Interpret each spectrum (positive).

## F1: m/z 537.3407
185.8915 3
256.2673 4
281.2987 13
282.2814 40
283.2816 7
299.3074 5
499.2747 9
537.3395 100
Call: Best ion formula, uncertain: C28H50NaO8+. Another ion of the same compound would help confirm this. RT = 588 s

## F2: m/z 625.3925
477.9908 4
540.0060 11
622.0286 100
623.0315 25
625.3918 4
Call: Ion formula C32H58NaO10+; adduct and structure open. Another ion of the same compound would help confirm this. Some main peaks are unassigned, so the spectrum may be mixed. RT = 594 s

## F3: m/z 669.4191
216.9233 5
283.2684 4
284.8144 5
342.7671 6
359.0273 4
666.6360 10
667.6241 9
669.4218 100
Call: Ion formula C34H62NaO11+; adduct and structure open. Another ion of the same compound would help confirm this. RT = 597 s

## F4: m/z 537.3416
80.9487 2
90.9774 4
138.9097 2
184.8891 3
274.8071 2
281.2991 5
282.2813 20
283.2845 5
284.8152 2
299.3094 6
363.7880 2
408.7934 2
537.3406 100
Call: Best ion formula, uncertain: C28H50NaO8+. Another ion of the same compound would help confirm this. RT = 621 s

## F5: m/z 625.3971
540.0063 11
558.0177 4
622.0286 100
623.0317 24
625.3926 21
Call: Best ion formula, uncertain: C32H58NaO10+. Another ion of the same compound would help confirm this. Some main peaks are unassigned, so the spectrum may be mixed. RT = 642 s

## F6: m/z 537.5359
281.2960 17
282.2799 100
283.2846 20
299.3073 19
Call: Tentatively N-[2-(hexadecanoylamino)ethyl]hexadecanamide, CCCCCCCCCCCCCCCC(=O)NCCNC(=O)CCCCCCCCCCCCCCC or a related isomer (C34H68N2O2, [M+H]+). Likely class: Fatty Acyls. (p = 0.68). RT = 678 s.
Assigned peaks: 299.3073: C18H39N2O+ | 282.2799: C18H36NO+ | 281.2960: C18H37N2+
Candidates for C34H68N2O2 [M+H]+, with the chance of each: N-[2-(hexadecanoylamino)ethyl]hexadecanamide, CCCCCCCCCCCCCCCC(=O)NCCNC(=O)CCCCCCCCCCCCCCC, p=0.68 | not listed, p=0.32

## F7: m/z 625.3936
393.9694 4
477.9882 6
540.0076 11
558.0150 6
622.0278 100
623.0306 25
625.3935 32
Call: Best ion formula, uncertain: C32H58NaO10+. Another ion of the same compound would help confirm this. Some main peaks are unassigned, so the spectrum may be mixed. RT = 678 s

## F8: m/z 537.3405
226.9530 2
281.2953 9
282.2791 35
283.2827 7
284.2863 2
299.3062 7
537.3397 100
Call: Ion formula C28H50NaO8+; adduct and structure open. Another ion of the same compound would help confirm this. RT = 694 s

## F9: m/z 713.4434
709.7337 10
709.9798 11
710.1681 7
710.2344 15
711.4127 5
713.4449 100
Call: Best ion formula, uncertain: C36H66NaO12+. Another ion of the same compound would help confirm this. RT = 705 s

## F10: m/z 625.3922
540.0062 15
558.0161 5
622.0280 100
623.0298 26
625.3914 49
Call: Best ion formula, uncertain: C32H58NaO10+. Another ion of the same compound would help confirm this. Some main peaks are unassigned, so the spectrum may be mixed. RT = 711 s

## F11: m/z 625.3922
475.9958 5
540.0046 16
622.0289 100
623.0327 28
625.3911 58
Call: Best ion formula, uncertain: C32H58NaO10+. Another ion of the same compound would help confirm this. Some main peaks are unassigned, so the spectrum may be mixed. RT = 713 s

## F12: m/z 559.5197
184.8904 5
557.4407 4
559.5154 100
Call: Reads as inorganic or metal-containing ion. A better scan would help confirm this. (p = 0.77). RT = 713 s

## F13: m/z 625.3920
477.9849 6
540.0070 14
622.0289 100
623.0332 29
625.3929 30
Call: Ion formula C32H58NaO10+; adduct and structure open. Another ion of the same compound would help confirm this. Some main peaks are unassigned, so the spectrum may be mixed. RT = 723 s

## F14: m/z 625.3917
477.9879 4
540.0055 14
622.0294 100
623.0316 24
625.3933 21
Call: Ion formula C32H58NaO10+; adduct and structure open. Another ion of the same compound would help confirm this. Some main peaks are unassigned, so the spectrum may be mixed. RT = 724 s

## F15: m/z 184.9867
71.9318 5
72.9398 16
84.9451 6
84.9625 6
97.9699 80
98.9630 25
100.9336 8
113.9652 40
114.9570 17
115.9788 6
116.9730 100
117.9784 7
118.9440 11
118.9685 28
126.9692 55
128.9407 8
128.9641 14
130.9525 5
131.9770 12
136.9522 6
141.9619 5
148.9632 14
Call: Reads as inorganic or metal-containing ion. (p = 0.80). RT = 736 s

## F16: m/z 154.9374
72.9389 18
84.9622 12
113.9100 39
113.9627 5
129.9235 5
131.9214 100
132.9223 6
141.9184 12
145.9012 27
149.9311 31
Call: Reads as inorganic or metal-containing ion. (p = 0.80). RT = 739 s

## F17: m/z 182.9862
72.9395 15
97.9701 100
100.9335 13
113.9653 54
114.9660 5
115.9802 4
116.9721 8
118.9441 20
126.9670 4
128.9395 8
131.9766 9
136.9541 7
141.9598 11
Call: Reads as inorganic or metal-containing ion. (p = 0.80). RT = 741 s

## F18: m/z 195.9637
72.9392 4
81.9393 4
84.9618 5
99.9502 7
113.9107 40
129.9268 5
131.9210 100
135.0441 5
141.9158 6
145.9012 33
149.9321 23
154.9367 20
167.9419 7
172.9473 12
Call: Reads as inorganic or metal-containing ion. (p = 0.80). RT = 742 s

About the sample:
Species: Homo sapiens
Instrument: maXis
Study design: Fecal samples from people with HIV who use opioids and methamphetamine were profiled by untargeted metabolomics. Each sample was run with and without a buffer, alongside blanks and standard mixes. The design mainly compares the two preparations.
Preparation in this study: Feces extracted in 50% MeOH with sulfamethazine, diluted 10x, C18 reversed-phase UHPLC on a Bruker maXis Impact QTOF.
This injection: clinical group: HIV infection with opioid and methamphetamine addiction; method: C18 RP-UHPLC, Bruker maXis Impact; treatment: with buffer; extract: 50% methanol; material: feces
Study: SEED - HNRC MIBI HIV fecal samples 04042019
